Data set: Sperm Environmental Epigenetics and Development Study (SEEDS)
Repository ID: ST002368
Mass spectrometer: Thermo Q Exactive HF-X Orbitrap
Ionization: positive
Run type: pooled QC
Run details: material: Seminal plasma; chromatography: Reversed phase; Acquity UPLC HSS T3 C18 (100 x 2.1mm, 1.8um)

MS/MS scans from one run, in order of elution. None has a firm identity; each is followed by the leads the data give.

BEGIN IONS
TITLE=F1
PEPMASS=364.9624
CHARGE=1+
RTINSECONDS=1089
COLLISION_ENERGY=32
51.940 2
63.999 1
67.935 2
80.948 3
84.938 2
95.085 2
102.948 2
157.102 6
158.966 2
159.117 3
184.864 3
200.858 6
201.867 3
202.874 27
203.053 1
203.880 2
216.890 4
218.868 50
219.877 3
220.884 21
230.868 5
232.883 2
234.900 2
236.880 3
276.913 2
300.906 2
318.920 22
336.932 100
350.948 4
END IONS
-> Reads as inorganic or metal-containing ion.

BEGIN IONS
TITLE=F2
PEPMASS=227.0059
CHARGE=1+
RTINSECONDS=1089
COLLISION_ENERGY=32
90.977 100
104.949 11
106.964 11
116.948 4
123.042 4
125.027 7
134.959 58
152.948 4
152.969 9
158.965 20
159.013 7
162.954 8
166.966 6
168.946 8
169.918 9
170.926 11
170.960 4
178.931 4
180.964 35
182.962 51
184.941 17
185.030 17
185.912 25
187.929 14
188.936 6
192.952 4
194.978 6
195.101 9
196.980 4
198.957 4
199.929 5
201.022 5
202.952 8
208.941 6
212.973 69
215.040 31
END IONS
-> Reads as inorganic or metal-containing ion. The spectrum may be mixed.

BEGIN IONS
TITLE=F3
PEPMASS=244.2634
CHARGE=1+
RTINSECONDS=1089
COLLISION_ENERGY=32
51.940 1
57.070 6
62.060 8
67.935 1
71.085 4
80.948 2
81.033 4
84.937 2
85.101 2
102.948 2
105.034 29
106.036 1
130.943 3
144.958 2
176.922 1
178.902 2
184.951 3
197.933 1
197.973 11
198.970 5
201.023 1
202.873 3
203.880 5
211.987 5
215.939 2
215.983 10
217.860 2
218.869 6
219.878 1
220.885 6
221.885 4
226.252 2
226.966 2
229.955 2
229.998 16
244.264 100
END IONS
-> Ion C15H34NO+, likely [M+H]+ of C15H33NO; structure open. The spectrum may be mixed.

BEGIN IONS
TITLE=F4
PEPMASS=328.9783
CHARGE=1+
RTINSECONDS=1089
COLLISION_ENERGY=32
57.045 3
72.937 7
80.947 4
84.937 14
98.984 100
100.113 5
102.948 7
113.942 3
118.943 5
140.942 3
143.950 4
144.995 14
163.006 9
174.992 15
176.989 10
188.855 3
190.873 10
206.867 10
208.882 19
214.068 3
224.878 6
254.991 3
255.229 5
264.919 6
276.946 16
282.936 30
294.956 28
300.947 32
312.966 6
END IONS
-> Reads as inorganic or metal-containing ion.

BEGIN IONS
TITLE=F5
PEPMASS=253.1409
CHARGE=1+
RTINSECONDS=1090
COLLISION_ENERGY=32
57.070 9 C4H9+
57.935 3
70.010 3
74.938 20
75.935 3
80.948 3
85.065 5 C5H9O+
87.081 44 C5H11O+
90.976 5
92.948 6
97.028 4 C5H5O2+
98.984 23
99.081 4 C6H11O+
118.979 4
123.044 5 C7H7O2+
134.977 3
137.060 3 C8H9O2+
141.055 22 C7H9O3+
147.019 3
163.009 5
175.007 9
179.106 7 C11H15O2+ (loss of CH7NaO2)
181.924 4
193.882 5
196.915 5
197.117 54 C11H17O3+ (loss of CH5NaO)
197.926 3
207.018 7
210.883 20
211.883 10
212.893 3
221.014 4
221.117 8
226.878 3
228.896 8
253.142 100 C12H22NaO4+ (precursor)
END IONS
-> Best ion formula, uncertain: C12H22NaO4+. The call may need more than this one scan. The spectrum may be mixed.

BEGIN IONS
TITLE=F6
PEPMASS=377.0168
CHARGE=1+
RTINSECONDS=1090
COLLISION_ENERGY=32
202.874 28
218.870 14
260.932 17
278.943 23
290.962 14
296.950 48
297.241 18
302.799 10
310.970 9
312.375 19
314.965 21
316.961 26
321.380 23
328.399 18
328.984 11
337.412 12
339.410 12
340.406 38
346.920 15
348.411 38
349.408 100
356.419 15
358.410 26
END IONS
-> Reads as inorganic or metal-containing ion. A better scan would help confirm this.

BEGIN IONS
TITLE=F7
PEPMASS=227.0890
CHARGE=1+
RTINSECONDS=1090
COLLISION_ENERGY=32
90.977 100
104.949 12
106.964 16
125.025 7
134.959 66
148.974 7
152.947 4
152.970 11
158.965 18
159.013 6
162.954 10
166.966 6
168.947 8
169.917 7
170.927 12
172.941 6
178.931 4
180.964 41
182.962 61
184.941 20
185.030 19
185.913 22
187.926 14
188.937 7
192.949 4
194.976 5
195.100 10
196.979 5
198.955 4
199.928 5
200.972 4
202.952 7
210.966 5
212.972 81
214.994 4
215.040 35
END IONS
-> Reads as inorganic or metal-containing ion. The spectrum may be mixed.

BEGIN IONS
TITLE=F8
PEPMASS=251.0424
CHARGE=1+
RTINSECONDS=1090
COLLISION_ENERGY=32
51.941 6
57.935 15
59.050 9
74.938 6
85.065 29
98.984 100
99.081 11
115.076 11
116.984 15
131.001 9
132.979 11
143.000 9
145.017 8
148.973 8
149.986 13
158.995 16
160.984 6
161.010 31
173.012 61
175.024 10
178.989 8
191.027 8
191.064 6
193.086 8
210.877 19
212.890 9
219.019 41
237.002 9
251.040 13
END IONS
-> Small ions: 115.076 C6H11O2+, 99.081 C6H11O+, 85.065 C5H9O+, 59.050 C3H7O+. The spectrum may be mixed.

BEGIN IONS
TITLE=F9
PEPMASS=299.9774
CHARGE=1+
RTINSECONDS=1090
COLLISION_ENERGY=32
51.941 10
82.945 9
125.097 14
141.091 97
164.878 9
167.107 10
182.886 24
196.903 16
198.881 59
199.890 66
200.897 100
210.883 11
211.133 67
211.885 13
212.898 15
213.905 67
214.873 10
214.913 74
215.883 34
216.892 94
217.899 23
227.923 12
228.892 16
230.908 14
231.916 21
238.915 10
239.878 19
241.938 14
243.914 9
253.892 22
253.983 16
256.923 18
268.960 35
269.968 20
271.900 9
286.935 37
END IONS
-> Reads as inorganic or metal-containing ion. The spectrum may be mixed.

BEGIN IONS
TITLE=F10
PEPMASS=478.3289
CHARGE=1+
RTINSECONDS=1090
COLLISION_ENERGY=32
55.054 1
56.050 1
57.070 3 C4H9+
65.038 1
67.055 1
69.070 1
71.073 4
71.085 2 C5H11+
81.070 1
83.086 1
85.101 2
86.096 44 C5H12N+
95.086 2 C7H11+
98.984 1
109.102 1
123.117 1
123.136 1
125.000 12 C2H6O4P+
136.999 1
163.016 20 C5H8O4P+
181.026 4 C5H10O5P+
184.073 5 C5H15NO4P+
239.238 1
283.264 2
301.793 1
302.808 1
345.824 1
419.255 12 C21H40O6P+ (loss of C3H9N)
478.329 100 C24H49NO6P+ (precursor)
END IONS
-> Probably LPC 16:0, C24H50NO7P, as [M+H-H2O]+.

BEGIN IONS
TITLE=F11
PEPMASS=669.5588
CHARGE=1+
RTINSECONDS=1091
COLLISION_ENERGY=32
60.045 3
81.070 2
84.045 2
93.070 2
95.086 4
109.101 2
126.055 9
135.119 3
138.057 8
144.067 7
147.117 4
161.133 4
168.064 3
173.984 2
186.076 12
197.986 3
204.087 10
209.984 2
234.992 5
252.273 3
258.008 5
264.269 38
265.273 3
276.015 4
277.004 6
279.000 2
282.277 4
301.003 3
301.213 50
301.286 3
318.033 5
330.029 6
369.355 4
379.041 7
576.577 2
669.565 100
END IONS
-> Small ions: 161.133 C12H17+, 147.117 C11H15+, 126.055 C6H8NO2+, 95.086 C7H11+, 60.045 C2H6NO+.

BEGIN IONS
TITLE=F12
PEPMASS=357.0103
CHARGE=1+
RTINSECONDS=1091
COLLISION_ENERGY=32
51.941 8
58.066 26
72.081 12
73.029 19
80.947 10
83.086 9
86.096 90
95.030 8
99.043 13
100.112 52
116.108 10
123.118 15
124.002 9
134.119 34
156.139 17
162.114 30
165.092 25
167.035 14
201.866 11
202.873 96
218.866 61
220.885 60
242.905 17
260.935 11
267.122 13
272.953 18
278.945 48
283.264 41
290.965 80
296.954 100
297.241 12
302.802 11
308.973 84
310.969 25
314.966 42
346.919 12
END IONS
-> Reads as inorganic or metal-containing ion.

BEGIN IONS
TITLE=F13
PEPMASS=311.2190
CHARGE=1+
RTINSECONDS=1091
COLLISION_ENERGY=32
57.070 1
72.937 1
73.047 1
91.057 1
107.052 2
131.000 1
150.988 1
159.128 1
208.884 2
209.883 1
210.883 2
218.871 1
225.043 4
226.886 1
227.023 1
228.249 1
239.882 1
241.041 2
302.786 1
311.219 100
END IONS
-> Reads as magnesium adduct ion (MgC18H32ONa+).

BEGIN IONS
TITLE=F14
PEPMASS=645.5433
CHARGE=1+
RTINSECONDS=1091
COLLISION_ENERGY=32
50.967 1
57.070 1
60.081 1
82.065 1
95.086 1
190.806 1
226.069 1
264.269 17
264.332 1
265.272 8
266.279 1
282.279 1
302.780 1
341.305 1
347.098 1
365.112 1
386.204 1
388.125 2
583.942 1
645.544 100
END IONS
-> Ion formula C39H74NaO5+; adduct and structure open. A better scan would help confirm this.

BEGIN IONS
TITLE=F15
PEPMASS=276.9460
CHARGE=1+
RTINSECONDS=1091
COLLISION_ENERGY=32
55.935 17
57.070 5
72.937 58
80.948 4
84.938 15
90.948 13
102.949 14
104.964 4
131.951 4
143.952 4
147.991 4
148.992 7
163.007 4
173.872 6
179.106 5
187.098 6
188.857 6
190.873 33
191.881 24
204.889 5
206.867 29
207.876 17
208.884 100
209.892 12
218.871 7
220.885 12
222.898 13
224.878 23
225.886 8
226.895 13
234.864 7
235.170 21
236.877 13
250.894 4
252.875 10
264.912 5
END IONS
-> Reads as inorganic or metal-containing ion.

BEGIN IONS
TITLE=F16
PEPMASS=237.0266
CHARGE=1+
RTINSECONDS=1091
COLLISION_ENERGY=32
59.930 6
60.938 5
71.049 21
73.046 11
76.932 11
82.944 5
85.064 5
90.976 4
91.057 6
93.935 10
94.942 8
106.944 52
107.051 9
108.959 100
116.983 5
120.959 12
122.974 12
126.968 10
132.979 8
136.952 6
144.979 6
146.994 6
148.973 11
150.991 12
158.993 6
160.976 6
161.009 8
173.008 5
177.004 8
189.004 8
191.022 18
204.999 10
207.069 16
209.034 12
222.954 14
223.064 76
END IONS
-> Small ions: 71.049 C4H7O+. The spectrum may be mixed.
